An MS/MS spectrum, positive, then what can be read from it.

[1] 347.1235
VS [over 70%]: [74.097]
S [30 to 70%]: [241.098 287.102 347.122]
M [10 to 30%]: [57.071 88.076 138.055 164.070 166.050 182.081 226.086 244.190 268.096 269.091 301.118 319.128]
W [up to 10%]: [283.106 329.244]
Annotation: Tentative composition C17H19N2O6+. Estimated probability 0.81. Elutes at 149 s.
Peak assignments: 57.071 = C4H9+ | 74.097 = C4H12N+ | 88.076 = C4H10NO+ | 138.055 = C7H8NO2+ | 164.070 = C9H10NO2+ | 166.050 = C8H8NO3+ | 182.081 = C9H12NO3+ | 226.086 = C14H12NO2+ | 241.098 = C14H13N2O2+ | 268.096 = C16H14NO3+ loss of CH5NO3 | 287.102 = C15H15N2O4+ loss of C2H4O2 | 301.118 = C16H17N2O4+ loss of CH2O2 | 319.128 = C16H19N2O5+ loss of CO | 347.122 = precursor

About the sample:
Source given for the study: environmental samples
MS platform: Q Exactive HF
Preparation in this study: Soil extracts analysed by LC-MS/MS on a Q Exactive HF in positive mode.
Material: forest soil
Setting: forest
Method: positive mode LC-MS/MS, Q Exactive HF
Title: Tuebingen Forest Soil Meta-Metabolome
